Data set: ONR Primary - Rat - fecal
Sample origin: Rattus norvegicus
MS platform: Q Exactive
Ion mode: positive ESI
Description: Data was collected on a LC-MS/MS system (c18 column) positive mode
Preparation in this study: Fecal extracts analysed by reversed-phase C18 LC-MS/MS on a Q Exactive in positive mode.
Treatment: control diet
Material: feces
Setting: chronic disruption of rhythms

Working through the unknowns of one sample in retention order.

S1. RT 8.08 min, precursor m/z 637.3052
337.024;100 C11H15O8P2+, 57.071;72 C4H9+, 581.243;70 C29H43O8P2+ loss of C4H8,
147.117;68 C11H15+, 525.180;52 C25H35O8P2+, 83.049;43 C5H7O+,
393.087;35 C15H23O8P2+, 239.047;16 C11H12O4P+, 637.300;10 precursor,
285.846;9, 91.054;9 C7H7+, 406.295;9,
364.313;8, 91.914;7, 159.081;6 C11H11O+,
139.131;6
Result: Tentatively CC(C)(C)c1ccc(OP2(=O)OCC3(CO2)COP(=O)(Oc2ccc(C(C)(C)C)cc2C(C)(C)C)OC3)c(C(C)(C)C)c1 (C33H50O8P2, [M+H]+). (p = 0.63).
Possible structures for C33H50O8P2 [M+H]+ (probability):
CC(C)(C)c1ccc(OP2(=O)OCC3(CO2)COP(=O)(Oc2ccc(C(C)(C)C)cc2C(C)(C)C)OC3)c(C(C)(C)C)c1, p=63%
none of these, p=37%

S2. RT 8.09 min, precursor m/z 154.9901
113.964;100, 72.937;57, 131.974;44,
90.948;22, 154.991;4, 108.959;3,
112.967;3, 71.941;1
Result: Likely inorganic or metal-containing ion. (p = 0.80)

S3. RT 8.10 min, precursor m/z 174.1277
174.128;100 precursor, 132.081;16 C9H10N+ loss of C3H6, 151.940;9,
131.086;7 C10H11+ loss of C2H5N, 118.065;6 C8H8N+ loss of C4H8, 118.967;6,
96.069;4
Result: C12H16N+; most likely C12H15N as [M+H]+. No structure assigned. (p = 0.90)

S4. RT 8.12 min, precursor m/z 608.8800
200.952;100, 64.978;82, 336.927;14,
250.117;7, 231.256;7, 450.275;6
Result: Likely inorganic or metal-containing ion. (p = 0.80)

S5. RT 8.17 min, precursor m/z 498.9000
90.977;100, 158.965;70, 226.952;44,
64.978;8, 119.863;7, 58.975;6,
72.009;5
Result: Reads as salt cluster ion (C7H3O10F6Na6+). (p = 0.96)

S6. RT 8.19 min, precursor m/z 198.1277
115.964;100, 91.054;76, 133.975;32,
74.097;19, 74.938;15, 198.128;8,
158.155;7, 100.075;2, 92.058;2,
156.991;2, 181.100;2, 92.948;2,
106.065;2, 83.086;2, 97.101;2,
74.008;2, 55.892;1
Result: The ion is C14H16N+. Some main peaks are unassigned, so the spectrum may be mixed.

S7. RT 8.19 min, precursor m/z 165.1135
142.967;100, 148.087;56 C8H10N3+ loss of NH3, 124.087;56 C6H10N3+ loss of C2H3N,
107.060;54 C6H7N2+ loss of C2H6N2, 165.114;47 precursor, 115.964;38,
83.061;30 C4H7N2+ loss of C4H6N2, 137.096;20, 109.101;10,
116.972;7, 119.086;6, 83.930;6,
125.083;6 C5H9N4+ loss of C3H4, 59.940;5, 138.982;5,
74.089;4
Result: Tentative composition C8H13N4+. (p = 0.80)

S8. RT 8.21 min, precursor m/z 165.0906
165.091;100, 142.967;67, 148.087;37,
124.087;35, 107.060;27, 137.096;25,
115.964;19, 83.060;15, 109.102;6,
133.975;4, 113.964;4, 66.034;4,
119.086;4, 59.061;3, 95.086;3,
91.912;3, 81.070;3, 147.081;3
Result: C10H13O2+; most likely C10H12O2 as [M+H]+. No structure assigned.

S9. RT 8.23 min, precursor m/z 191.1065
191.107;100 precursor, 163.112;18 C11H15O+ loss of CO, 149.023;18,
173.097;7 C12H13O+ loss of H2O, 133.065;5 C9H9O+ loss of C3H6O, 101.872;4
Result: C12H15O2+; most likely C12H14O2 as [M+H]+. No structure assigned. (p = 0.77).
Possible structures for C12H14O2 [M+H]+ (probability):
Ligustilide, CCCC=C1OC(=O)C2=C1CCC=C2, p=41%
4-methyl-2-oxatricyclo[5.4.1.04,12]dodeca-8,10-dien-6-one, CC12COC3C=CC=CC(C(=O)C1)C32, p=7%
2-cyclopentyl-6-methylcyclohexa-2,5-diene-1,4-dione, CC1=CC(=O)C=C(C2CCCC2)C1=O, p=7%
none of these, p=45%

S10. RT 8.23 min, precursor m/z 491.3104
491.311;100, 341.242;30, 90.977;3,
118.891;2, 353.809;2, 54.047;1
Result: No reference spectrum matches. Candidate ion formulas, none certain: C29H48O2PS+ (64% of fragment height).

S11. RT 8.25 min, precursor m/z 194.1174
194.118;100 precursor, 135.044;56 C8H7O2+ loss of C3H9N, 58.066;16 C3H8N+,
111.968;9, 112.967;6, 148.977;5,
130.967;4, 129.979;4, 107.049;2,
136.047;2, 130.977;1, 111.985;1,
70.958;1, 71.941;1, 91.911;1,
70.942;1, 113.935;1, 73.001;1,
71.952;1, 80.895;1
Result: C11H16NO2+; most likely C11H16NO2 as [M]+. No structure assigned. (p = 0.74).
Possible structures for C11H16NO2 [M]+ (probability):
(4-carboxyphenyl)methyl-trimethylazanium, C[N+](C)(C)Cc1ccc(C(=O)O)cc1, p=53%
none of these, p=47%

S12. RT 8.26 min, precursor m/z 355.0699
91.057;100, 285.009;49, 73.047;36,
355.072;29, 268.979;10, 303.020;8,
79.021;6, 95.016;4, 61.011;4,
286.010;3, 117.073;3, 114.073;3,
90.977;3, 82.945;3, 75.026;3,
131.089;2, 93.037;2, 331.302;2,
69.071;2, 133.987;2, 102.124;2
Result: Likely siloxane background ion. (p = 0.95)

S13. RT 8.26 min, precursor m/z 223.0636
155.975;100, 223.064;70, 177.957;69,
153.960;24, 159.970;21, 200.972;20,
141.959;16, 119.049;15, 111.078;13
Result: Likely inorganic or metal-containing ion. (p = 0.80)

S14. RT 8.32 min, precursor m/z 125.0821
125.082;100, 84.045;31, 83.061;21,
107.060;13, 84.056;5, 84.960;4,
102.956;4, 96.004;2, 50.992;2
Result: Tentative composition C5H9N4+.

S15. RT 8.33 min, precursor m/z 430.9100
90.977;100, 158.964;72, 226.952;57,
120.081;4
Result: Likely inorganic or metal-containing ion. (p = 0.80)

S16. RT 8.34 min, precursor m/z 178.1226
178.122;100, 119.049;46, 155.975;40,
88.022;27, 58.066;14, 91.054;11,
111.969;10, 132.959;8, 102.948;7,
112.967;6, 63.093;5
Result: The ion is C11H16NO+.

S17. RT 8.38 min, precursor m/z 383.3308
383.331;100 precursor, 365.324;31, 133.101;30 C10H13+,
157.101;25 C12H13+, 95.086;25 C7H11+, 109.102;20 C8H13+,
105.070;10 C8H9+, 211.150;8, 163.112;8 C11H15O+,
135.117;8 C10H15+, 119.085;7 C9H11+, 81.070;7 C6H9+,
145.101;6 C11H13+, 107.085;6 C8H11+, 159.117;6 C12H15+,
275.238;6 C19H31O+, 344.000;5, 97.065;5 C6H9O+,
69.070;5 C5H9+, 57.070;5 C4H9+, 55.993;5,
175.894;5
Result: The ion is C27H43O+. (p = 1.00)

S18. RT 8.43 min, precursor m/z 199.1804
90.977;100, 74.097;56 C4H12N+, 91.054;51 C7H7+,
117.960;43, 158.154;30 C9H20NO+ loss of C2H3N, 199.181;23 precursor,
100.076;17 C5H10NO+ loss of C6H13N, 135.970;12, 92.058;6,
83.086;4, 102.091;3, 134.971;3,
111.003;2
Result: Tentative composition C11H23N2O+. (p = 0.61).
Possible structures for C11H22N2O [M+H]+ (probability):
3-cyclohexyl-1,1-diethylurea, CCN(CC)C(=O)NC1CCCCC1, p=49%
none of these, p=51%

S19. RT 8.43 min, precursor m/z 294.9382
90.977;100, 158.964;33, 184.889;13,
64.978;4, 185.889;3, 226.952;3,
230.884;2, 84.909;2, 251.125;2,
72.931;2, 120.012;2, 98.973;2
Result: Likely inorganic or metal-containing ion. (p = 0.80)

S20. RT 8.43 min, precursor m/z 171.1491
171.149;100 precursor, 89.071;91 C3H9N2O+ loss of C6H10, 72.045;59 C3H6NO+ loss of C6H13N,
83.086;18 C6H11+ loss of C3H8N2O, 72.937;14, 148.977;14,
147.969;6, 55.055;4 C4H7+, 116.972;3,
69.070;3, 125.961;3, 130.966;3,
100.112;3, 62.079;2, 81.109;2,
88.108;2
Result: Tentatively 3-Cyclohexyl-1,1-dimethylurea, CN(C)C(=O)NC1CCCCC1 (C9H18N2O, [M+H]+). (p = 0.59).
Possible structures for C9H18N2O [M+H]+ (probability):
3-Cyclohexyl-1,1-dimethylurea, CN(C)C(=O)NC1CCCCC1, p=59%
none of these, p=41%

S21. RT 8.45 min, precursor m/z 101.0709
59.061;100 C2H7N2+ loss of C2H2O, 60.045;87 C2H6NO+ loss of C2H3N, 55.055;7,
101.071;5 precursor, 72.081;5, 61.040;1
Result: Tentative composition C4H9N2O+. (p = 0.69)

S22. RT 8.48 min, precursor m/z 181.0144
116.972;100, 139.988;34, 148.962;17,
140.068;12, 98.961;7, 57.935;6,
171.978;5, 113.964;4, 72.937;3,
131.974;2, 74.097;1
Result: Likely inorganic or metal-containing ion. (p = 0.80)
